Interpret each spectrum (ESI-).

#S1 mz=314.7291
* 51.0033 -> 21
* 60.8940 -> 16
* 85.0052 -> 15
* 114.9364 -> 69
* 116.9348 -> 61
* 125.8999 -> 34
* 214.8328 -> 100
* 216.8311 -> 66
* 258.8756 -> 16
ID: Likely inorganic or metal-containing ion. (p = 0.80). RT 0.3 min. CE 77.

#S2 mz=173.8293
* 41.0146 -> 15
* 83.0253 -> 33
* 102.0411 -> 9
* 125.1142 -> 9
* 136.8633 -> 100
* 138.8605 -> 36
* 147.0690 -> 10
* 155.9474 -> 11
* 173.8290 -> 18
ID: Likely inorganic or metal-containing ion. (p = 0.80). RT 0.3 min. CE 77.

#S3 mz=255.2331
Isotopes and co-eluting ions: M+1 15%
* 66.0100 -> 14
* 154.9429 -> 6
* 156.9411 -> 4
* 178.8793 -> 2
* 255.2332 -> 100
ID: Best ion formula, uncertain: C16H31O2-. RT 0.4 min. CE 77.

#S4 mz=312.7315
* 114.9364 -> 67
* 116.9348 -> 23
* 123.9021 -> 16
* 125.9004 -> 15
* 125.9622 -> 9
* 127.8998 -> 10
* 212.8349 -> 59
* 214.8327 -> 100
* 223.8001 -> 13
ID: Likely inorganic or metal-containing ion. (p = 0.80). RT 0.4 min. CE 77.

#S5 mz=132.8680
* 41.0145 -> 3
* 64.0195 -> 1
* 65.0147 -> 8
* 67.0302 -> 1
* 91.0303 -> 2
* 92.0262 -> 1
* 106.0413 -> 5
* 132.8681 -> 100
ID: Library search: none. No confident formula. RT 0.3 min. CE 77.

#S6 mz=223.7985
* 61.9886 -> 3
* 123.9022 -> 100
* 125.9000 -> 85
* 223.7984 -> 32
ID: Likely inorganic or metal-containing ion. (p = 0.80). RT 0.3 min. CE 77.

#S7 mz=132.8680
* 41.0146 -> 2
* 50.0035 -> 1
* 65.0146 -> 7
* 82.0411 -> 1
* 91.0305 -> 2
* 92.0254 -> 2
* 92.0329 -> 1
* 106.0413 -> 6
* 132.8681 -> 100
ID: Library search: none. No confident formula. The spectrum may be mixed. RT 0.4 min. CE 77.

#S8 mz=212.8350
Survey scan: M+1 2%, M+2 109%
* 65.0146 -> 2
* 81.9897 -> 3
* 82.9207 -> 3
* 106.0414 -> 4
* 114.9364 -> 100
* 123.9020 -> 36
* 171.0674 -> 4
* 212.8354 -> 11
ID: Likely inorganic or metal-containing ion. (p = 0.80). RT 0.4 min. CE 77.

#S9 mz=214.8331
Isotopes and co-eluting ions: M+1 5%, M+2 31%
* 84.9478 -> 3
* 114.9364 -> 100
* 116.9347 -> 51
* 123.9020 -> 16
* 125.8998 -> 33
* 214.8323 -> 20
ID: Likely inorganic or metal-containing ion. (p = 0.80). RT 0.4 min. CE 77.

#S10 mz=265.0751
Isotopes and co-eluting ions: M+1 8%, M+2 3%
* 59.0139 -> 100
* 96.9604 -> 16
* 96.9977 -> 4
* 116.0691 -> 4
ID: C10H17O6S-; most likely C10H18O6S as [M-H]-. No structure assigned. This scan alone may not settle the call. (p = 0.79). RT 0.3 min. CE 77.
Assigned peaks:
  96.9604 HO4S-
  59.0139 C2H3O2-

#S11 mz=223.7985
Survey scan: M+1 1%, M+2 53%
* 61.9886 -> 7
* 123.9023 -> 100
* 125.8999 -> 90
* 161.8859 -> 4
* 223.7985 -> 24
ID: Likely inorganic or metal-containing ion. (p = 0.80). RT 0.4 min. CE 77.

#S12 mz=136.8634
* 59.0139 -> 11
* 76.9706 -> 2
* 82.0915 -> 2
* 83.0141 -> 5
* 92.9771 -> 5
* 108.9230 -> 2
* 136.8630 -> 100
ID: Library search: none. No confident formula. RT 0.4 min. CE 77.

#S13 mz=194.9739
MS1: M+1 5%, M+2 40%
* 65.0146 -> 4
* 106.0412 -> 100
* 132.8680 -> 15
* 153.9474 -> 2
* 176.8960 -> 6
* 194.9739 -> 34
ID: Likely inorganic or metal-containing ion. This scan alone may not settle the call. (p = 0.78). RT 0.3 min. CE 77.

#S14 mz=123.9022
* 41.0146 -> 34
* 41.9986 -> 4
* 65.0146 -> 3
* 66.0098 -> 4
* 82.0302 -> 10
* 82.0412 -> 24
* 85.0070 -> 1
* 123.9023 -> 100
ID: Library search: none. No confident formula. RT 0.4 min. CE 77.

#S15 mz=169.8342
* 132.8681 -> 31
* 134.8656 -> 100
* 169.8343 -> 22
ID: Likely inorganic or metal-containing ion. This scan alone may not settle the call. (p = 0.76). RT 0.4 min. CE 77.

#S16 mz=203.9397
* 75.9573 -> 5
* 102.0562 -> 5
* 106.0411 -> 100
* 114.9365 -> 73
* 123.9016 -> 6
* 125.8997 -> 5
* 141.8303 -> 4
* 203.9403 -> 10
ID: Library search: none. No confident formula. RT 0.4 min. CE 77.

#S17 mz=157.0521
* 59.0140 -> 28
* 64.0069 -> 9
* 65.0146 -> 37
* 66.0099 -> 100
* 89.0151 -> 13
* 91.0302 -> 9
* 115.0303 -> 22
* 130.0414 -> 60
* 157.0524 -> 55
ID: C8H5N4-; most likely C8H6N4 as [M-H]-. No structure assigned. (p = 0.85) The spectrum may be mixed. RT 0.4 min. CE 77.
Assigned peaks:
  157.0524 C8H5N4- precursor
  130.0414 C7H4N3- (HCN lost)
  91.0302 C5H3N2- (C3H2N2 lost)
  65.0146 C3HN2- (C5H4N2 lost)
Chance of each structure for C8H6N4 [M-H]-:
  0.05 [3-(cyanoamino)phenyl]cyanamide, N#CNc1cccc(NC#N)c1
  0.05 [2-(cyanoamino)phenyl]cyanamide, N#CNc1ccccc1NC#N
  0.05 quinoxaline-2,3-diimine, N=C1N=c2ccccc2=NC1=N
  0.04 [4-(cyanoamino)phenyl]cyanamide, N#CNc1ccc(NC#N)cc1
  0.81 something else

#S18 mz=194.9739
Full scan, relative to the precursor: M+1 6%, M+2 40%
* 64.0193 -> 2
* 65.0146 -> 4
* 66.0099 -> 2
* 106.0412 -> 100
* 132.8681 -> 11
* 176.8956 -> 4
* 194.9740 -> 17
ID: Likely inorganic or metal-containing ion. This scan alone may not settle the call. (p = 0.78). RT 0.4 min. CE 77.

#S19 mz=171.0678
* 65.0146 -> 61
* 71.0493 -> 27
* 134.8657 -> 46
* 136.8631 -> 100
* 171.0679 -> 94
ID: Ion formula C9H7N4-; adduct and structure open. This scan alone may not settle the call. The spectrum may be mixed. RT 0.4 min. CE 77.

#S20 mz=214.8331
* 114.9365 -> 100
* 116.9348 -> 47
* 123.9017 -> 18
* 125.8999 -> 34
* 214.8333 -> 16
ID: Likely inorganic or metal-containing ion. (p = 0.80). RT 0.4 min. CE 77.

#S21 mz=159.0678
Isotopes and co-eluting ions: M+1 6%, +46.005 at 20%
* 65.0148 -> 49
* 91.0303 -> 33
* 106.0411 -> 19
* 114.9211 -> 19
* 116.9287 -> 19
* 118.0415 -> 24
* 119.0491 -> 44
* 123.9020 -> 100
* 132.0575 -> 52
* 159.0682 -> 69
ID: C8H7N4-; most likely C8H8N4 as [M-H]-. No structure assigned. (p = 0.76). RT 0.3 min. CE 77.
Assigned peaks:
  159.0682 C8H7N4- precursor
  132.0575 C7H6N3- (HCN lost)
  119.0491 C6H5N3-•
  118.0415 C6H4N3- (C2H3N lost)
  106.0411 C5H4N3- (C3H3N lost)
  91.0303 C5H3N2- (C3H4N2 lost)
  65.0148 C3HN2- (C5H6N2 lost)

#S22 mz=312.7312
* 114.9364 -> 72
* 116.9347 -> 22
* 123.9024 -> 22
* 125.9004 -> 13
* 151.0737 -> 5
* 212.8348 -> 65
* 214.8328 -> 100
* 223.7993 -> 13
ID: Likely inorganic or metal-containing ion. (p = 0.80). RT 0.3 min. CE 77.

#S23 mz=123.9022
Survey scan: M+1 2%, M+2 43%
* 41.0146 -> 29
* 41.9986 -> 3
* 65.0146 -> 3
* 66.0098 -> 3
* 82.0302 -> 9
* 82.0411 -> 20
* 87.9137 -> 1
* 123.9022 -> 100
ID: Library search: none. No confident formula. RT 0.4 min. CE 77.

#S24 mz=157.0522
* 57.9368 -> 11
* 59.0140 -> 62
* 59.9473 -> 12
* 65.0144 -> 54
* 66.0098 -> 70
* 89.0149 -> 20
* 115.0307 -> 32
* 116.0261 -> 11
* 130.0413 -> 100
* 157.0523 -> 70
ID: C8H5N4-; most likely C8H6N4 as [M-H]-. No structure assigned. (p = 0.89) The spectrum may be mixed. RT 0.3 min. CE 77.
Assigned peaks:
  157.0523 C8H5N4- precursor
  130.0413 C7H4N3- (HCN lost)
  65.0144 C3HN2- (C5H4N2 lost)
Chance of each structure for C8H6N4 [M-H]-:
  0.05 [3-(cyanoamino)phenyl]cyanamide, N#CNc1cccc(NC#N)c1
  0.05 [2-(cyanoamino)phenyl]cyanamide, N#CNc1ccccc1NC#N
  0.05 quinoxaline-2,3-diimine, N=C1N=c2ccccc2=NC1=N
  0.04 [4-(cyanoamino)phenyl]cyanamide, N#CNc1ccc(NC#N)cc1
  0.81 something else

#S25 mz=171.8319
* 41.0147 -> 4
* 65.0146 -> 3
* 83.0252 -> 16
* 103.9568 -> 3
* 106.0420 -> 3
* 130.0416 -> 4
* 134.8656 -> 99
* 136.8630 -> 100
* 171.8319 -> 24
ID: Likely inorganic or metal-containing ion. This scan alone may not settle the call. (p = 0.78). RT 0.4 min. CE 77.

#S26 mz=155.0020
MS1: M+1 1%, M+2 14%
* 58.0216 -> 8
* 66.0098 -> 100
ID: Best ion formula, uncertain: C3H7O5S-. This scan alone may not settle the call. Much of the strong signal is not assigned to this ion. RT 0.4 min. CE 77.

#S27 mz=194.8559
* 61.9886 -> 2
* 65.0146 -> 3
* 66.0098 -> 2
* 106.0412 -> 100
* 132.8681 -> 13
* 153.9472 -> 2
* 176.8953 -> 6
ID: Likely inorganic or metal-containing ion. This scan alone may not settle the call. (p = 0.78) The spectrum may be mixed. RT 0.4 min. CE 77.

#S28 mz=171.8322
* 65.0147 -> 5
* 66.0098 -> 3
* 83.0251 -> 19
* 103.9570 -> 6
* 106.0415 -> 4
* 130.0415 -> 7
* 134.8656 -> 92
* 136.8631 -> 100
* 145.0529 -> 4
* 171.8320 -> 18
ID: Likely inorganic or metal-containing ion. This scan alone may not settle the call. (p = 0.78). RT 0.3 min. CE 77.

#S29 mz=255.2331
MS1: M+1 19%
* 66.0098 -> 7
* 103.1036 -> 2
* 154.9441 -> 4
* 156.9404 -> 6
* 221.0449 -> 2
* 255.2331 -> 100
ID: Best ion formula, uncertain: C16H31O2-. RT 0.4 min. CE 77.

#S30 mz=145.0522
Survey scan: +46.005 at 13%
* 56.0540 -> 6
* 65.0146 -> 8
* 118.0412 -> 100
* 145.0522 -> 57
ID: C7H5N4-; most likely C7H6N4 as [M-H]-. No structure assigned. (p = 0.79). RT 0.4 min. CE 77.
Assigned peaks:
  145.0522 C7H5N4- precursor
  118.0412 C6H4N3- (HCN lost)
  65.0146 C3HN2- (C4H4N2 lost)

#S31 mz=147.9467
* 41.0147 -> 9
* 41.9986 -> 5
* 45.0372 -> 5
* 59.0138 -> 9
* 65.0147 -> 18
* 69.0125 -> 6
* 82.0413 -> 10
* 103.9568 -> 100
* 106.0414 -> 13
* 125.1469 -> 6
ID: Likely inorganic or metal-containing ion. (p = 0.80) The spectrum may be mixed. RT 0.4 min. CE 77.

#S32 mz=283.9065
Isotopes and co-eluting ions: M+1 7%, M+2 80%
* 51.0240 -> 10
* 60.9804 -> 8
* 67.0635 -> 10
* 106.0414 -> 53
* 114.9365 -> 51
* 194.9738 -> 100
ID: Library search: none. No confident formula. RT 0.4 min. CE 77.

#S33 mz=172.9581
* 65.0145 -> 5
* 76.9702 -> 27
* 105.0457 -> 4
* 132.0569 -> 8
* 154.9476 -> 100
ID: Best ion formula, uncertain: C2H5O5S2-. This scan alone may not settle the call. (p = 0.70) The spectrum may be mixed. RT 0.4 min. CE 77.
Assigned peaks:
  154.9476 C2H3O4S2- (H2O lost)
  76.9702 CHO2S- (CH4O3S lost)

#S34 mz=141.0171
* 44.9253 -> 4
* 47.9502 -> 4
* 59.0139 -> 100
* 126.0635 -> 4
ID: Probably not a sample metabolite as such: salt cluster ion, C4H6O4Na-. This scan alone may not settle the call. (p = 0.93). RT 0.4 min. CE 77.

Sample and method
Instrument: Thermo Orbitrap Exploris 240
Run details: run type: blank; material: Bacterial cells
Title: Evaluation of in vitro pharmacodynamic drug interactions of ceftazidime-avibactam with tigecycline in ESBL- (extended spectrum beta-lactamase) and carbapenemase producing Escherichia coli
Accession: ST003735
